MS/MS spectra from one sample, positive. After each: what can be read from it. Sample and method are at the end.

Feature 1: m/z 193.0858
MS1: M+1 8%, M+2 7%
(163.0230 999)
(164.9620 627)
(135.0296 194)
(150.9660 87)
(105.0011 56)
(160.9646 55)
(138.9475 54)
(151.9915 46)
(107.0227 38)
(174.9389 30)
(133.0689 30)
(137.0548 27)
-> Ion formula probably C11H13O3+. A better scan would help confirm this. Much of the strong signal is not assigned to this ion. Retention time: 82.3 min. CE 35.

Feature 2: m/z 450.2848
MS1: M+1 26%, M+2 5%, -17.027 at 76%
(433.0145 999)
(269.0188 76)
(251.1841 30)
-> Ion formula probably C25H40NO6+. Much of the strong signal is not assigned to this ion. Retention time: 84.1 min. CE 35.

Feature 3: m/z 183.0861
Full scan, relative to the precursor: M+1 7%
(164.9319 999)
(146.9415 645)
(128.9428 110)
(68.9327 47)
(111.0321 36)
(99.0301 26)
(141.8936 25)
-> Ion formula probably C6H15O6+. A better scan would help confirm this. Much of the strong signal is not assigned to this ion. Retention time: 79.8 min. CE 35.

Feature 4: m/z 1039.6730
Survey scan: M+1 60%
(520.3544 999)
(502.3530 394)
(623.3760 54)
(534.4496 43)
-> Ion formula probably C52H101N2O14P2+. Another ion of the same compound would help confirm this. Much of the strong signal is not assigned to this ion. Retention time: 82.0 min. CE 35.

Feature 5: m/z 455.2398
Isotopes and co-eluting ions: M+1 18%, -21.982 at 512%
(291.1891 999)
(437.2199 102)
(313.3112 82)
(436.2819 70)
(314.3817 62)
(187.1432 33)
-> Ion formula probably C25H36NaO6+. Much of the strong signal is not assigned to this ion. Retention time: 83.9 min. CE 35.

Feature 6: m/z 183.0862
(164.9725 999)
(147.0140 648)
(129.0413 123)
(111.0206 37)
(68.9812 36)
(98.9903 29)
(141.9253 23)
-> Ion formula probably C6H15O6+. Much of the strong signal is not assigned to this ion. Retention time: 83.6 min. CE 35.

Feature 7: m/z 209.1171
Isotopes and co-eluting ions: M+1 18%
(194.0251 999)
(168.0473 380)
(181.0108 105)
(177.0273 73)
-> Ion formula probably C12H17O3+. Much of the strong signal is not assigned to this ion. Retention time: 79.3 min. CE 35.

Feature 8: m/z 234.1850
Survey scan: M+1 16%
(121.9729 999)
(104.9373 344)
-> Ion formula probably C15H24NO+. Much of the strong signal is not assigned to this ion. Retention time: 80.7 min. CE 35.

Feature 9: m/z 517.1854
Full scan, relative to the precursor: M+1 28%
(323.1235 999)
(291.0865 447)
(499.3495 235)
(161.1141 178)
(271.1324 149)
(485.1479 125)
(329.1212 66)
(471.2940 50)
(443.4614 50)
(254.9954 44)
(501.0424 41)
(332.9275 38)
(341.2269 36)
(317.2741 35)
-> Ion formula probably C30H29O8+. Much of the strong signal is not assigned to this ion. Retention time: 82.4 min. CE 35.

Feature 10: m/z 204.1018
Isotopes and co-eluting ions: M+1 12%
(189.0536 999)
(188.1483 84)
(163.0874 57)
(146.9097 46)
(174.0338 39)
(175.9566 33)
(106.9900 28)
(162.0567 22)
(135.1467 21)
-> Ion formula probably C12H14NO2+. A better scan would help confirm this. Much of the strong signal is not assigned to this ion. Retention time: 82.2 min. CE 35.

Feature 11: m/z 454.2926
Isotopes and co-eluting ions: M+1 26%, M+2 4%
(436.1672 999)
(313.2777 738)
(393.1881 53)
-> Ion formula probably C21H45NO7P+. Much of the strong signal is not assigned to this ion. Retention time: 83.3 min. CE 35.

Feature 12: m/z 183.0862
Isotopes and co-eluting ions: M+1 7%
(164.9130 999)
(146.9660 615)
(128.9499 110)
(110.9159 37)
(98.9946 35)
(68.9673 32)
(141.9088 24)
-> Reads as inorganic or metal-containing ion. A better scan would help confirm this. (p = 0.78). Retention time: 81.1 min. CE 35.

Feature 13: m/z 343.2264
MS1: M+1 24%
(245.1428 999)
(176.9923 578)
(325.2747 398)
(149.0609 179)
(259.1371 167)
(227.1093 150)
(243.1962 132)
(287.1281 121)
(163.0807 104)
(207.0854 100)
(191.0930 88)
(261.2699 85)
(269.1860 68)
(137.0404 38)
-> Ion formula probably C22H31O3+. Much of the strong signal is not assigned to this ion. Retention time: 84.5 min. CE 35.

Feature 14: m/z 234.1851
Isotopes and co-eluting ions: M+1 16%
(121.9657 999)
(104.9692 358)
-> Ion formula probably C15H24NO+. Much of the strong signal is not assigned to this ion. Retention time: 80.2 min. CE 35.

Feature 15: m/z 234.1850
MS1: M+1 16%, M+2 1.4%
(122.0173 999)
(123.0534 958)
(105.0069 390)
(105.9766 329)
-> Ion formula probably C15H24NO+. Much of the strong signal is not assigned to this ion. Retention time: 80.5 min. CE 35.

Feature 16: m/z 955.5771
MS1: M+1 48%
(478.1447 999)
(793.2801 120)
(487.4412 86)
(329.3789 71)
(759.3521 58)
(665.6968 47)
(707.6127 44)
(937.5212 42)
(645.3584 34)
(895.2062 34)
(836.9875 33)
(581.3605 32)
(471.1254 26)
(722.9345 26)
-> A weak lead: LPE 18:2, C23H44NO7P, [2M+H]+. Another ion of the same compound would help confirm this. (p = 0.58). Retention time: 79.6 min. CE 35.

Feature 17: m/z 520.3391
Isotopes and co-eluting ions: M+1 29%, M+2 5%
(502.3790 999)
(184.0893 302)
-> Ion formula probably C26H51NO7P+. Much of the strong signal is not assigned to this ion. Retention time: 81.7 min. CE 35.

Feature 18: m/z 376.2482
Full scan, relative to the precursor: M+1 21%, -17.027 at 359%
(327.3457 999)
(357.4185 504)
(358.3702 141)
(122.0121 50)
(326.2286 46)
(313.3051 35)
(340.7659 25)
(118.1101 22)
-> Ion formula probably C22H34NO4+. Another ion of the same compound would help confirm this. Much of the strong signal is not assigned to this ion. Retention time: 79.1 min. CE 35.

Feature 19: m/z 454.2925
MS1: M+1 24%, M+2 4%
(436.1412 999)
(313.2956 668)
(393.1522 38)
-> Ion formula probably C21H45NO7P+. A better scan would help confirm this. Much of the strong signal is not assigned to this ion. Retention time: 83.7 min. CE 35.

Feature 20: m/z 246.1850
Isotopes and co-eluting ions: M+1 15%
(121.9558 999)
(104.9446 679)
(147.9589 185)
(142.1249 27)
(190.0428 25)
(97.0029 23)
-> Ion formula probably C16H24NO+. Much of the strong signal is not assigned to this ion. Retention time: 82.5 min. CE 35.

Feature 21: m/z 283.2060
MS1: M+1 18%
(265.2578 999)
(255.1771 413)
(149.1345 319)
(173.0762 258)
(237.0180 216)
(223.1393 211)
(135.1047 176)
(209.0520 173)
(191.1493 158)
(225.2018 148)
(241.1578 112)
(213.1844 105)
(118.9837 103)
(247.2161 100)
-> No formula scored well. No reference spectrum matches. Retention time: 82.0 min. CE 35.

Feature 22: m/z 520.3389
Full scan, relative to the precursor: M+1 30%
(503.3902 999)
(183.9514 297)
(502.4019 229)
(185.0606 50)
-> Ion formula probably C26H51NO7P+. A better scan would help confirm this. Much of the strong signal is not assigned to this ion. Retention time: 81.8 min. CE 35.

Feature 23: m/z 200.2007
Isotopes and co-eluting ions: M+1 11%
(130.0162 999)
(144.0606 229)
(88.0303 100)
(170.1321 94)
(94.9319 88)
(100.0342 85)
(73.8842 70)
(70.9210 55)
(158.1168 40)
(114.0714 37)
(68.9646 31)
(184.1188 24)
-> Ion formula probably C12H26NO+. Much of the strong signal is not assigned to this ion. Retention time: 81.3 min. CE 35.

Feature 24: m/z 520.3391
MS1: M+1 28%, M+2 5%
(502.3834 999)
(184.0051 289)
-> Ion formula probably C26H51NO7P+. A better scan would help confirm this. Much of the strong signal is not assigned to this ion. Retention time: 82.1 min. CE 35.

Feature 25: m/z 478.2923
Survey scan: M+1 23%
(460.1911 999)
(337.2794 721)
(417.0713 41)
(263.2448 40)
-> Ion formula probably C23H45NO7P+. Much of the strong signal is not assigned to this ion. Retention time: 79.8 min. CE 35.

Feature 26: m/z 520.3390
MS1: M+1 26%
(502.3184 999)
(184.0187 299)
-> Ion formula probably C26H51NO7P+. A better scan would help confirm this. Much of the strong signal is not assigned to this ion. Retention time: 82.2 min. CE 35.

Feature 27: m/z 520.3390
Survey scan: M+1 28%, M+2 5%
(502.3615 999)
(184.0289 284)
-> Ion formula probably C26H51NO7P+. A better scan would help confirm this. Much of the strong signal is not assigned to this ion. Retention time: 82.1 min. CE 35.

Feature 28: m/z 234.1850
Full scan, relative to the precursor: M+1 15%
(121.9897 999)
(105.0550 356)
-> Ion formula probably C15H24NO+. A better scan would help confirm this. Much of the strong signal is not assigned to this ion. Retention time: 80.2 min. CE 35.

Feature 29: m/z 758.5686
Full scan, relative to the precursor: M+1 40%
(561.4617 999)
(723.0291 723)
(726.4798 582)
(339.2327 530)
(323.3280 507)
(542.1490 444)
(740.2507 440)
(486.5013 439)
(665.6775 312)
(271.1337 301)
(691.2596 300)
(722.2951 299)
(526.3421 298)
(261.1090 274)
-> Ion formula probably C42H81NO8P+. Much of the strong signal is not assigned to this ion. Retention time: 84.3 min. CE 35.

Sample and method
Listed for the study as a whole: Petroselinum crispum, blank sample
Acquired on: LTQ-FT (Thermo Fisher Scientific)
Run details: treatment: greenhouse grown; cultivar: Paramount; tissue: shoot; organism: Petroselinum crispum
Title: LC-MS analysis of parsley
